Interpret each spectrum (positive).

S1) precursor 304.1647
• 91.0550  0.05
• 105.0683  0.05
• 115.0537  0.15 [C9H7+]
• 116.0702  0.08 [C5H10NO2+]
• 118.0608  0.05 [C3H8N3O2+]
• 129.0500  0.05
• 130.0647  0.15 [C9H8N+]
• 131.0730  0.05
• 132.0804  0.78 [C9H10N+]
• 133.0832  0.07
• 137.0537  0.05
• 142.0653  0.28 [C10H8N+]
• 143.0735  0.05
• 144.0814  0.56 [C10H10N+]
• 145.0836  0.05
• 147.0248  0.04
• 148.9461  0.06
• 154.0642  0.05 [C11H8N+]
• 159.0921  1.00 [C10H11N2+]
• 160.0724  0.04
• 160.0948  0.19
• 165.0058  0.05
• 170.0590  0.30 [C11H8NO+]
• 171.0622  0.08
• 245.1292  0.09
• 247.0941  0.04
Annotation: Ion C16H22N3O3+, likely [M+H]+ of C16H21N3O3; structure open. This scan alone may not settle the call. Confidence 0.71. Elutes at 197 s.
Chance of each structure for C16H21N3O3 [M+H]+: tryptophylvaline, CC(C)C(NC(=O)C(N)Cc1c[nH]c2ccccc12)C(=O)O: 27%; COC(=O)C(C)(C)NC(=O)C(N)Cc1c[nH]c2ccccc12 (in silico): 3%; Val-trp, CC(C)C(N)C(=O)NC(Cc1c[nH]c2ccccc12)C(=O)O: 3%; none of these: 67%

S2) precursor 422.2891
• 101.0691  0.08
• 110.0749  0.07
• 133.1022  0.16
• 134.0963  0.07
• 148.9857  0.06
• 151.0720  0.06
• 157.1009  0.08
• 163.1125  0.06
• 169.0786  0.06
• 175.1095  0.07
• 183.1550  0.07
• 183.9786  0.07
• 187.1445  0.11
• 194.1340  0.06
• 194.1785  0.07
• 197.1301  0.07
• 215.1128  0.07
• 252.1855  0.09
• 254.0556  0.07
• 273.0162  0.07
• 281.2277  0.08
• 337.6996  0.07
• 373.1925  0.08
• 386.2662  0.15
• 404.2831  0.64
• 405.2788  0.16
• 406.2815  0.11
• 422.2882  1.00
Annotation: Ion formula probably C24H40NO5+. Elutes at 206 s.

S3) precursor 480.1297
• 155.0430  0.05
• 204.0706  0.06
• 207.1489  0.04
• 209.0336  0.06
• 216.0942  0.04
• 251.0924  0.04
• 264.0772  0.05
• 276.1157  0.04
• 277.1071  0.04 [C15H17O5+]
• 288.0864  0.06 [C15H14NO5+]
• 303.1628  0.05
• 314.1540  0.04 [C22H20NO+]
• 331.2186  0.05
• 337.0999  0.05
• 341.1188  0.04
• 347.0122  0.04
• 348.0853  0.53 [C20H14NO5+]
• 366.2174  0.04
• 374.0622  0.04
• 376.0768  0.07 [C18H16O9+•]
• 377.0900  0.05
• 378.0882  0.04
• 390.0939  0.33 [C19H18O9+•]
• 391.0989  0.10
• 420.1203  0.05
• 430.1995  0.04
• 445.3103  0.04
• 480.1276  1.00 [precursor]
Annotation: Ion formula probably C25H22NO9+. This scan alone may not settle the call. Confidence 0.58. Elutes at 210 s.
Chance of each structure for C25H21NO9 [M+H]+: O=C1OC2(c3ccc(O)cc3Oc3cc(O)ccc32)c2ccc(NC3OCC(O)C(O)C3O)cc21 (in silico): 6%; O=C1OC2(c3ccc(O)cc3Oc3cc(O)ccc32)c2cc(NC3OCC(O)C(O)C3O)ccc21 (in silico): 5%; none of these: 89%

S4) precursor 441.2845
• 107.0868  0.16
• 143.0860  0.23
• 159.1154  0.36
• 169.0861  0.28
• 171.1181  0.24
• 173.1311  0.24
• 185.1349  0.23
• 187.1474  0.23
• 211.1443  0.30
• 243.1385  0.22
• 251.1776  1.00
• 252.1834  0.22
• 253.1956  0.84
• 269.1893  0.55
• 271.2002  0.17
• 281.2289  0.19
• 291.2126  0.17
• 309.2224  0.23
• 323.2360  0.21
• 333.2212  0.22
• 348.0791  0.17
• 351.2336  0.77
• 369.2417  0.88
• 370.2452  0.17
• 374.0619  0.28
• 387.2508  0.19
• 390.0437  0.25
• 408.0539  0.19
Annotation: Ion formula probably C24H41O7+. This ion alone may not settle the call. Much of the strong signal is not assigned to this ion. Elutes at 214 s.

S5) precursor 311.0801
• 92.0493  0.09 [C6H6N+]
• 108.0444  0.44 [C6H6NO+]
• 109.0489  0.03
• 110.0614  0.03
• 127.0502  0.05 [C5H7N2O2+]
• 141.0528  0.09
• 154.0607  0.12 [C6H8N3O2+]
• 155.0673  0.07
• 156.0105  0.26 [C6H6NO2S+]
• 156.0764  1.00 [C6H10N3O2+]
• 157.0479  0.04
• 157.0796  0.10
• 173.0574  0.16 [C9H7N3O+•]
• 218.0228  0.07 [C6H8N3O4S+]
• 230.0798  0.08
• 245.1033  0.10 [C12H13N4O2+]
• 246.1036  0.03
• 311.0799  0.10 [precursor]
Annotation: [M+H]+ of C12H14N4O4S, probably Sulfadimethoxine, COc1cc(NS(=O)(=O)c2ccc(N)cc2)nc(OC)n1. Class: Benzene and substituted derivatives. Confidence 0.78. Elutes at 229 s.
Chance of each structure for C12H14N4O4S [M+H]+: Sulfadimethoxine, COc1cc(NS(=O)(=O)c2ccc(N)cc2)nc(OC)n1: 78%; sulphamoprine, COc1cc(OC)nc(NS(=O)(=O)c2ccc(N)cc2)n1: 9%; Sulfadoxine, COc1ncnc(NS(=O)(=O)c2ccc(N)cc2)c1OC: 5%; none of these: 8%

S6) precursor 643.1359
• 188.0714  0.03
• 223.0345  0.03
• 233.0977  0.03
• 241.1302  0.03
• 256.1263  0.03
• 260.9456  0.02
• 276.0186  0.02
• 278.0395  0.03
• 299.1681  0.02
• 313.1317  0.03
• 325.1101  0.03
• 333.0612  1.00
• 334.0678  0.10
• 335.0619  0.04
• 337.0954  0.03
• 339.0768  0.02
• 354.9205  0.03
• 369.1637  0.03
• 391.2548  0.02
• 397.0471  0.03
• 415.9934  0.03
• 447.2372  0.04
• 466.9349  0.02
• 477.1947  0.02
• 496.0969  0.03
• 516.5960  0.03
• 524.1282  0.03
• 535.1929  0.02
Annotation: The ion is C24H28N8NaO8S2+. This scan alone may not settle the call. Confidence 0.93. Elutes at 230 s.

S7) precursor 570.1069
• 129.1023  0.05
• 148.0509  0.05
• 163.1072  0.04
• 187.1388  0.04
• 203.1207  0.04
• 209.1354  0.05
• 287.1226  0.03
• 348.0863  0.09 [C20H14NO5+]
• 374.0629  0.20
• 375.0647  0.07
• 378.1861  0.04
• 382.1285  0.04
• 390.0410  1.00 [C21H12NO5S+]
• 390.1451  0.04
• 390.1893  0.06
• 391.0469  0.12
• 392.0471  0.06
• 393.0364  0.03
• 394.8852  0.05
• 408.0602  0.04
• 425.1953  0.03
• 428.1315  0.03
• 432.1632  0.03
• 456.2161  0.04
• 456.9580  0.04
• 480.0818  0.03
• 529.7586  0.04
• 570.1112  0.25 [precursor]
Annotation: Ion formula probably C27H24NO11S+. This scan alone may not settle the call. Confidence 0.70. Elutes at 231 s.

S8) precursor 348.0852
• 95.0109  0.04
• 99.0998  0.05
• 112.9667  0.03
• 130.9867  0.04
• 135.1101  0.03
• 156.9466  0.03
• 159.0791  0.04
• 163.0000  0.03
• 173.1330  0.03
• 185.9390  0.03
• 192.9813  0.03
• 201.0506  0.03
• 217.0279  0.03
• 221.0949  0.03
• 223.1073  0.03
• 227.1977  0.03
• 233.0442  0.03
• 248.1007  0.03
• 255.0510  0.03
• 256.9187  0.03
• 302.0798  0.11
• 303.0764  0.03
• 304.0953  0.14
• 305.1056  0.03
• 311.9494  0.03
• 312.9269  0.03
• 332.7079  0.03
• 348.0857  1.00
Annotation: [M+H]+ of C20H13NO5; best candidate, uncertain: 5-Aminofluorescein, Nc1ccc2c(c1)C(=O)OC21c2ccc(O)cc2Oc2cc(O)ccc21. Elutes at 239 s.

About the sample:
Organism or sample type: Mus musculus
Mass spectrometer: impact
Method: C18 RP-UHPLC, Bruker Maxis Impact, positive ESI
Extract: methanol-water (1:1)
Health: colorectal cancer
Material: caecum tissue
Title: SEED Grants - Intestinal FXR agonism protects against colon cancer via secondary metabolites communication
